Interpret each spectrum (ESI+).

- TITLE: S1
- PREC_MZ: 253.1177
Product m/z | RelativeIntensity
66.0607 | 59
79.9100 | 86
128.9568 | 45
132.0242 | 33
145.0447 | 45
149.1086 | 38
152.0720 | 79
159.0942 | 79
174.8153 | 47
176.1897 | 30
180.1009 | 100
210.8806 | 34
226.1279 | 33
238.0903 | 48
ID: Formula: undetermined. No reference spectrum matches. Elutes at 12.7 min. Energy setting: 15.

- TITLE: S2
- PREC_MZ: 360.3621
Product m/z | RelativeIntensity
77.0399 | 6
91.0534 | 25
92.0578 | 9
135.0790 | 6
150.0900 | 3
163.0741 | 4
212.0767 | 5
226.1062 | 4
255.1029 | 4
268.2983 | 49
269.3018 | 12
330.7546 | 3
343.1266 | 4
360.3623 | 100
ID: Tentatively Cetalkonium, CCCCCCCCCCCCCCCC[N+](C)(C)Cc1ccccc1 or a related isomer (C25H46N, [M]+). Class: Benzene and substituted derivatives. (p = 0.62). Elutes at 12.7 min. Energy setting: 15.
Chance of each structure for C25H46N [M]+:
- Cetalkonium, CCCCCCCCCCCCCCCC[N+](C)(C)Cc1ccccc1 (62%)
- none of these (38%)
Fragment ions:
- m/z 77.0399 C6H5+
- m/z 91.0534 C7H7+
- m/z 268.2983 C18H38N+ (C7H8 lost)
- m/z 360.3623 C25H46N+ precursor

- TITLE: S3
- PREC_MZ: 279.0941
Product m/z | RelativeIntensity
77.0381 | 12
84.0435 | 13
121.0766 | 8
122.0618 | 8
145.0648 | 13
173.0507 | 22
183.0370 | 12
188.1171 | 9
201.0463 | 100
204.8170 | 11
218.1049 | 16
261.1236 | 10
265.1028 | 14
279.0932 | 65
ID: Tentatively Triphenylphosphine oxide, O=P(c1ccccc1)(c1ccccc1)c1ccccc1 (C18H15OP, [M+H]+). Class: Benzene and substituted derivatives. (p = 0.62). Elutes at 12.8 min. Energy setting: 15.
Chance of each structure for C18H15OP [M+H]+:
- Triphenylphosphine oxide, O=P(c1ccccc1)(c1ccccc1)c1ccccc1 (62%)
- 2-diphenylphosphanylphenol, Oc1ccccc1P(c1ccccc1)c1ccccc1 (4%)
- none of these (34%)
Fragment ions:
- m/z 201.0463 C12H10OP+ (C6H6 lost)
- m/z 279.0932 C18H16OP+ precursor

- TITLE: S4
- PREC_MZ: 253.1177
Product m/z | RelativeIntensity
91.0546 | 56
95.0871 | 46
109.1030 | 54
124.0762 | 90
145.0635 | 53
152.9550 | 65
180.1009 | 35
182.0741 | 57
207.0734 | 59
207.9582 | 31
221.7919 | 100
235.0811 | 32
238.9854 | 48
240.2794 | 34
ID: Losses from the precursor: C2H6O to 207.0734, C5H7NO3 to 124.0762. Formula: undetermined. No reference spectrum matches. Elutes at 12.7 min. Energy setting: 15.

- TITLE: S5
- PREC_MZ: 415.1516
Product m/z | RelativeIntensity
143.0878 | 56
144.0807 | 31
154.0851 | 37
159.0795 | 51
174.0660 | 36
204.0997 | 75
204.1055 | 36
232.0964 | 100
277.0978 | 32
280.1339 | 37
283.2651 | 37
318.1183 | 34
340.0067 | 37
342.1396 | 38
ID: Small ions: 144.0807 C10H10N+. Formula: undetermined. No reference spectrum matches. Elutes at 12.6 min. Energy setting: 15.

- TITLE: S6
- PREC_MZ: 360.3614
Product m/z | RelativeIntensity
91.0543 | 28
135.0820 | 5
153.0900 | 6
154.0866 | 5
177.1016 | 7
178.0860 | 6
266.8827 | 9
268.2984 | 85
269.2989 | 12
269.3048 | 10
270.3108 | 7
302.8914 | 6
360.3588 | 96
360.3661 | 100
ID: Tentatively Cetalkonium, CCCCCCCCCCCCCCCC[N+](C)(C)Cc1ccccc1 or a related isomer (C25H46N, [M]+). Class: Benzene and substituted derivatives. (p = 0.62). Elutes at 12.6 min. Energy setting: 15.
Chance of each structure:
- Cetalkonium, CCCCCCCCCCCCCCCC[N+](C)(C)Cc1ccccc1 as [M]+ (62%)
- N-benzyloctadecan-1-amine, CCCCCCCCCCCCCCCCCCNCc1ccccc1 as [M+H]+ (4%)
- none of these (34%)
Fragment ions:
- m/z 91.0543 C7H7+
- m/z 268.2984 C18H38N+ (C7H8 lost)
- m/z 360.3588 C25H46N+ precursor

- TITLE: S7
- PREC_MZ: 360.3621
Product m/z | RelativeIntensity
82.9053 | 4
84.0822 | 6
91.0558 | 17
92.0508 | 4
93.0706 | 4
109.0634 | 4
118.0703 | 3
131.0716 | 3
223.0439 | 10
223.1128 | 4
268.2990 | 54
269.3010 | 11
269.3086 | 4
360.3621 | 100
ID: Tentatively Cetalkonium, CCCCCCCCCCCCCCCC[N+](C)(C)Cc1ccccc1 or a related isomer (C25H46N, [M]+). Class: Benzene and substituted derivatives. (p = 0.62). Elutes at 12.7 min. Energy setting: 15.
Chance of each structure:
- Cetalkonium, CCCCCCCCCCCCCCCC[N+](C)(C)Cc1ccccc1 as [M]+ (62%)
- N-benzyloctadecan-1-amine, CCCCCCCCCCCCCCCCCCNCc1ccccc1 as [M+H]+ (3%)
- none of these (35%)
Fragment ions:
- m/z 84.0822 C5H10N+
- m/z 92.0508 C6H6N+
- m/z 93.0706 C7H9+
- m/z 268.2990 C18H38N+ (C7H8 lost)
- m/z 360.3621 C25H46N+ precursor

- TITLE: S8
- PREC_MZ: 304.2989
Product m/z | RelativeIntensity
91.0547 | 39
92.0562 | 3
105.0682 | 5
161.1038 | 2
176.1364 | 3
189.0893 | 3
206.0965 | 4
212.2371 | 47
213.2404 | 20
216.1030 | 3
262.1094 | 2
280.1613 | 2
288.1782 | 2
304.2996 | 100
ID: Tentatively Benzododecinium, CCCCCCCCCCCC[N+](C)(C)Cc1ccccc1 or a related isomer (C21H38N, [M]+). Class: Benzene and substituted derivatives. This scan alone may not settle the call. (p = 0.58). Elutes at 12.6 min. Energy setting: 15.
Chance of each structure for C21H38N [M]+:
- Benzododecinium, CCCCCCCCCCCC[N+](C)(C)Cc1ccccc1 (58%)
- none of these (42%)
Fragment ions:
- m/z 91.0547 C7H7+
- m/z 105.0682 C8H9+
- m/z 212.2371 C14H30N+ (C7H8 lost)
- m/z 304.2996 C21H38N+ precursor

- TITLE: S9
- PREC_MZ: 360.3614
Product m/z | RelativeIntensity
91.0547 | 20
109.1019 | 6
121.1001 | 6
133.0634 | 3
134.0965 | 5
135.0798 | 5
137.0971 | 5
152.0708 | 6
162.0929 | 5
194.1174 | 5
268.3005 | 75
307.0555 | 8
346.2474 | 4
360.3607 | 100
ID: Tentatively Cetalkonium, CCCCCCCCCCCCCCCC[N+](C)(C)Cc1ccccc1 or a related isomer (C25H46N, [M]+). (p = 0.62). Elutes at 12.6 min. Energy setting: 15.
Chance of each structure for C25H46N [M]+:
- Cetalkonium, CCCCCCCCCCCCCCCC[N+](C)(C)Cc1ccccc1 (62%)
- none of these (38%)
Fragment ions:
- m/z 91.0547 C7H7+
- m/z 109.1019 C8H13+
- m/z 121.1001 C9H13+
- m/z 134.0965 C9H12N+
- m/z 268.3005 C18H38N+ (C7H8 lost)
- m/z 360.3607 C25H46N+ precursor

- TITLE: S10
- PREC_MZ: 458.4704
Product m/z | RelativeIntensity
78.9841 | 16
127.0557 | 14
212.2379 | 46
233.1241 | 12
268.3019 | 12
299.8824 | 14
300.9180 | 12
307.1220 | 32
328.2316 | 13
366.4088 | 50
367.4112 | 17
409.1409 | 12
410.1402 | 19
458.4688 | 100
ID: Ion C32H60N+, likely [M]+ of C32H60N; structure open. Much of the strong signal is not assigned to this ion. Elutes at 12.5 min. Energy setting: 15.

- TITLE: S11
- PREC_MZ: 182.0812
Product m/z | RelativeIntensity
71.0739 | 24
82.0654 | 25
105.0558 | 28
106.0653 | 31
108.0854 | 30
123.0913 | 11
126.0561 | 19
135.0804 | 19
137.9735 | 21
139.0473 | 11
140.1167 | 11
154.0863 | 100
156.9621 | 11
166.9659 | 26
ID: Best ion formula, uncertain: C9H12NO3+. (p = 0.76). Elutes at 12.7 min. Energy setting: 15.
Fragment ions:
- m/z 82.0654 C5H8N+
- m/z 105.0558 C4H9O3+ (C5H3N lost)
- m/z 106.0653 C7H8N+ (C2H4O3 lost)
- m/z 126.0561 C6H8NO2+ (C3H4O lost)
- m/z 154.0863 C8H12NO2+ (CO lost)

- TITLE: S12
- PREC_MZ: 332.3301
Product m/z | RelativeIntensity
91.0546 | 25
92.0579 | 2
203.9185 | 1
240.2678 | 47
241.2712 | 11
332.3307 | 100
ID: [M]+ of C23H42N: Benzyl-dimethyl-tetradecylammonium, CCCCCCCCCCCCCC[N+](C)(C)Cc1ccccc1, or an isomer much like it. Class: Benzene and substituted derivatives. This scan alone may not settle the call. (p = 0.90). Elutes at 12.6 min. Energy setting: 15.
Chance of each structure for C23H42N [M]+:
- Benzyl-dimethyl-tetradecylammonium, CCCCCCCCCCCCCC[N+](C)(C)Cc1ccccc1 (90%)
- none of these (10%)
Fragment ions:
- m/z 91.0546 C7H7+
- m/z 240.2678 C16H34N+ (C7H8 lost)
- m/z 332.3307 C23H42N+ precursor

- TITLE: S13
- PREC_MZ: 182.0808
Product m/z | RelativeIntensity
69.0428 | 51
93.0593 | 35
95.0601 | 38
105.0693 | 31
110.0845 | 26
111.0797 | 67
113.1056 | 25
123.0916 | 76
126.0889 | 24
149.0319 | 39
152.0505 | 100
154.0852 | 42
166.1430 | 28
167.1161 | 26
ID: Best ion formula, uncertain: C9H12NO3+. This scan alone may not settle the call. Much of the strong signal is not assigned to this ion. Elutes at 12.6 min. Energy setting: 15.

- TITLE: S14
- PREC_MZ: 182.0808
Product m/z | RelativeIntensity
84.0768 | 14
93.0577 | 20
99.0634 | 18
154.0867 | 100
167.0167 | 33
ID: Best ion formula, uncertain: C9H12NO3+. (p = 0.89). Elutes at 12.6 min. Energy setting: 15.
Chance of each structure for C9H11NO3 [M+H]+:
- Cc1c(CC=O)[nH]c(=O)c(C)c1O (8%)
- 5-methoxy-1H-azonine-2,9-diol, COc1cccc(O)[nH]c(O)cc1 (5%)
- CCN(C)C1=CC(=O)C=C(O)C1=O (5%)
- none of these (82%)
Fragment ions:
- m/z 154.0867 C8H12NO2+ (CO lost)

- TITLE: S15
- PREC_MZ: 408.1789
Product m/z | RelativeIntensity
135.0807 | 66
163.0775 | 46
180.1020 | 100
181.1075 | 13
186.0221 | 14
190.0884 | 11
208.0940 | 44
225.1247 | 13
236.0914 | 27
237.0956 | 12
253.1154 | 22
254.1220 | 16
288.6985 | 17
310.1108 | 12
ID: Candidate ion formulas, none certain: C16H30N3O7S+ 0.15. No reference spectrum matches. Elutes at 12.6 min. Energy setting: 15.

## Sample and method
Mass spectrometer: Waters SYNAPT G2-S
